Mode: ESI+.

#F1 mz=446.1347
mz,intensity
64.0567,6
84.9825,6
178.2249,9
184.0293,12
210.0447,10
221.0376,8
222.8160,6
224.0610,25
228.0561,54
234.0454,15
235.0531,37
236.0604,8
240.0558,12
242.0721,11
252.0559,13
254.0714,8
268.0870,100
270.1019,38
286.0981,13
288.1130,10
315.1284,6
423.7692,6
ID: Losses from the precursor: C6H8O6 to 270.1019. No confident formula. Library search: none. Collision energy 40.

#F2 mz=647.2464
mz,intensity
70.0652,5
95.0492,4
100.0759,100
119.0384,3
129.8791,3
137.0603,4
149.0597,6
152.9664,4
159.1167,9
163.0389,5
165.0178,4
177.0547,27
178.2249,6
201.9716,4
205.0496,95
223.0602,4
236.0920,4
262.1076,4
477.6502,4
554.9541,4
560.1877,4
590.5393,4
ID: By mass alone: 159.1167 C12H15+, 100.0759 C5H10NO+. No confident formula. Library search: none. Collision energy 60.

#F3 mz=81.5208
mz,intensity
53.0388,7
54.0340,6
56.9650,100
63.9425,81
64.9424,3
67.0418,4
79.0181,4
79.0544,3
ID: No confident formula. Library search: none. Collision energy 40.

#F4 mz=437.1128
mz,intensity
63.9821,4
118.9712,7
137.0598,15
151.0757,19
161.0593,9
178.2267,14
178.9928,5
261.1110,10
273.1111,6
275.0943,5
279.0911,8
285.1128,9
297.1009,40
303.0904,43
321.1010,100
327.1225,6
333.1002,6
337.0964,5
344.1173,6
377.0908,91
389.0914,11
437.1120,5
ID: Losses from the precursor: C2H4O2 to 377.0908. By mass alone: 151.0757 C9H11O2+. No confident formula. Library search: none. Collision energy 25.

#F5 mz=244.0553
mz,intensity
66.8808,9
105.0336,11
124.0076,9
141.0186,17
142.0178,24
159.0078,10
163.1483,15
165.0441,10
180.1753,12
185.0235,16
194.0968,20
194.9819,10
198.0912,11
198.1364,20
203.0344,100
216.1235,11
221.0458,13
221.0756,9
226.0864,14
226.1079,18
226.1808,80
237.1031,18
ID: By mass alone: 141.0186 C6H5O4+. No confident formula. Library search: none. Collision energy 25.

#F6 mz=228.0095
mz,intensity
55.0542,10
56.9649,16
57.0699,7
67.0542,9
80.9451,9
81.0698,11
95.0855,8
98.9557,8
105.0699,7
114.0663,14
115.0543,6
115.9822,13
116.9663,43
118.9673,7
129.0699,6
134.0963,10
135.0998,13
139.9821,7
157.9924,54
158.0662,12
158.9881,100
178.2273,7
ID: No confident formula. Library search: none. Collision energy 50.

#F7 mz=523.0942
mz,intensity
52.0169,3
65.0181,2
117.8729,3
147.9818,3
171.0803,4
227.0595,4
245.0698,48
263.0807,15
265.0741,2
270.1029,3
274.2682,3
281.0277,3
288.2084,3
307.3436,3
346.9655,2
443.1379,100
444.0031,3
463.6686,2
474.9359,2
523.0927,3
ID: Losses from the precursor: SO3 to 443.1379. Tentative formulas, best first: C27H20N2NaO6S+ (64% of fragment height). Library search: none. Collision energy 20.

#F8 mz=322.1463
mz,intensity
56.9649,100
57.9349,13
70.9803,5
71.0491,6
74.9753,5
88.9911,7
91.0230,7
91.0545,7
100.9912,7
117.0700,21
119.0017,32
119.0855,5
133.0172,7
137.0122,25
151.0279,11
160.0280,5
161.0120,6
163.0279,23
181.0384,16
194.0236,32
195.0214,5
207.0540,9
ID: Tentative composition C17H22NO5+. What was isolated is the M+2 isotope of that ion. Collision energy 80.

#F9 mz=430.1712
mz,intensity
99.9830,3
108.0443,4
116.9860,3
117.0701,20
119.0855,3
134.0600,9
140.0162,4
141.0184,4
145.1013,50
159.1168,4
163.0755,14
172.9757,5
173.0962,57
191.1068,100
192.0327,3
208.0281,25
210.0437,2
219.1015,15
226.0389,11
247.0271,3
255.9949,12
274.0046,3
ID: Tentative composition C19H28NO10+. (p = 0.84). Collision energy 50.
Fragment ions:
  117.0701: C9H9+
  134.0600: C8H8NO+
  141.0184: C6H5O4+
  145.1013: C11H13+
  163.0755: C10H11O2+
  173.0962: C12H13O+
  191.1068: C12H15O2+
  219.1015: C13H15O3+

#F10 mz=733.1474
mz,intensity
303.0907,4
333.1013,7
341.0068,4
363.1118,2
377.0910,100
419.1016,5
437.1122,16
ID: Tentative formulas, best first: C24H38NaO22S+ (100% of fragment height). Top candidate: [M+Na]+ of C24H38O22S. Assuming C24H38NaO22S+: main product ions: 437.1122 C17H25O11S+, 377.0910 C15H21O9S+, 333.1013 C14H21O7S+, 303.0907 C13H19O6S+. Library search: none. Collision energy 20.

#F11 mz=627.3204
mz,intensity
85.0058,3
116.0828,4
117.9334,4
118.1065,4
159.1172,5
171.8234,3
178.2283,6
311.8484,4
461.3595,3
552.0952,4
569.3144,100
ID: Tentative formulas, best first: C32H51O10S+ (41% of fragment height). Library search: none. Collision energy 60.

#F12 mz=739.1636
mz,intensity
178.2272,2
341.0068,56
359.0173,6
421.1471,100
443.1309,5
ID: Tentative formulas, best first: C37H32NaO15+ (68% of fragment height). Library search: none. Collision energy 20.

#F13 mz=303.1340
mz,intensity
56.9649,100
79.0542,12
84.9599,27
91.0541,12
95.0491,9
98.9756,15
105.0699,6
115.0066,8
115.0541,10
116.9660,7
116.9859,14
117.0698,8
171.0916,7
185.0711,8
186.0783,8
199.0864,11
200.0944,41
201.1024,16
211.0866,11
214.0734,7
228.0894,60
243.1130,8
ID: By mass alone: 171.0916 C11H11N2+, 117.0698 C9H9+, 115.0541 C9H7+, 105.0699 C8H9+, 95.0491 C6H7O+, 91.0541 C7H7+, 79.0542 C6H7+. No confident formula. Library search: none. Collision energy 80.

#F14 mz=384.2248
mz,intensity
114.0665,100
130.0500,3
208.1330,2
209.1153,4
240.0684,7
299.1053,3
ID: By mass alone: 114.0665 C4H8N3O+. Tentative formulas, best first: C17H30N5O5+ (56% of fragment height). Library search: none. Collision energy 40.

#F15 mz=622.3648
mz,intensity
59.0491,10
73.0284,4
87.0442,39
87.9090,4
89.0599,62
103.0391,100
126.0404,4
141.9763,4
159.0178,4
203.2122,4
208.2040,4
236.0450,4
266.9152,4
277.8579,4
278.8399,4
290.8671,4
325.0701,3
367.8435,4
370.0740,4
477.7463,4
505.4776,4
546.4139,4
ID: By mass alone: 103.0391 C4H7O3+, 89.0599 C4H9O2+, 87.0442 C4H7O2+, 59.0491 C3H7O+. Often a marker: 89.0599 (polyethylene glycol unit); isomers are possible. No confident formula. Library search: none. Collision energy 60.

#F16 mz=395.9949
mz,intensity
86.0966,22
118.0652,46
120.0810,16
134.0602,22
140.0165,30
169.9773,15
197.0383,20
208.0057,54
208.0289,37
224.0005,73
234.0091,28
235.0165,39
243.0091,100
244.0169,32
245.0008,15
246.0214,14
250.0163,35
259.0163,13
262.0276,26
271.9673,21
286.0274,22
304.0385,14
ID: By mass alone: 120.0810 C8H10N+, 118.0652 C8H8N+, 86.0966 C5H12N+. Often a marker: 120.0810 (phenylalanine immonium), 86.0966 (leucine or isoleucine immonium); isomers are possible. No confident formula. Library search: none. Collision energy 40.

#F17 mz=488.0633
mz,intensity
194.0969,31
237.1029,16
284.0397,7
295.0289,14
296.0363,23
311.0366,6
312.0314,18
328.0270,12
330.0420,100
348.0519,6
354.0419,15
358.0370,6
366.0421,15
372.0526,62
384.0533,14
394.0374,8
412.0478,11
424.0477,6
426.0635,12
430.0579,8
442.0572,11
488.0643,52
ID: Losses from the precursor: CH2O2 to 442.0572, C6H8O6 to 312.0314. No confident formula. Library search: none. Collision energy 25.

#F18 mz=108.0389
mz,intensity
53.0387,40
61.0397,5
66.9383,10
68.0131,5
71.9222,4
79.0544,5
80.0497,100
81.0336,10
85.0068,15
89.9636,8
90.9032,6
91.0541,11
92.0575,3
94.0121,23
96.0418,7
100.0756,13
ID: No confident formula. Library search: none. Collision energy 15.

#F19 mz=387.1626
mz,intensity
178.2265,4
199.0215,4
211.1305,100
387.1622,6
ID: Tentative composition C16H28NaO9+. (p = 0.68). Collision energy 25.
Fragment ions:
  199.0215: C6H8NaO6+ (loss of C10H20O3)
  211.1305: C10H20NaO3+ (loss of C6H8O6)
  387.1622: precursor

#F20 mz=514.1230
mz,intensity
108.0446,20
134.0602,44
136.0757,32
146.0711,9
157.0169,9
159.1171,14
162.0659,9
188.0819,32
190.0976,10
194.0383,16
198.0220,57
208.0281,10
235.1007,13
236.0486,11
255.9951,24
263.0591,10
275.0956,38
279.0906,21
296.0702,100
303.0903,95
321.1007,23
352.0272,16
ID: By mass alone: 159.1171 C12H15+, 146.0711 C8H8N3+, 136.0757 C8H10NO+, 108.0446 C6H6NO+. Often a marker: 136.0757 (tyrosine immonium); isomers are possible. No confident formula. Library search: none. Collision energy 50.

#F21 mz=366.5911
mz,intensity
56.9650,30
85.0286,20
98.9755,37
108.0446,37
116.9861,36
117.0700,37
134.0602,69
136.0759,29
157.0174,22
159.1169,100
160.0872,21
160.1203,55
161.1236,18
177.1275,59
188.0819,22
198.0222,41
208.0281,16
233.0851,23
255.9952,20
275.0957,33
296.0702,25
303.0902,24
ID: By mass alone: 160.0872 C9H10N3+, 159.1169 C12H15+, 136.0759 C8H10NO+, 117.0700 C9H9+, 108.0446 C6H6NO+, 85.0286 C4H5O2+. Often a marker: 136.0759 (tyrosine immonium); isomers are possible. No confident formula. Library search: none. Collision energy 50.

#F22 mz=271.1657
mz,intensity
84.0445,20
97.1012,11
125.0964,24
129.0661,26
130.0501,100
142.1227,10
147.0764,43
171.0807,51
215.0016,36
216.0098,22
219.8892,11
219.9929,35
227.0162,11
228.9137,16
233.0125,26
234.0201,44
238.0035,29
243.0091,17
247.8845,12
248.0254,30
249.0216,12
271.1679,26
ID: Likely formula C13H22N2O4 ([M+H]+, ion C13H23N2O4+). Collision energy 25.

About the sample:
Study organism: Homo sapiens
Dataset: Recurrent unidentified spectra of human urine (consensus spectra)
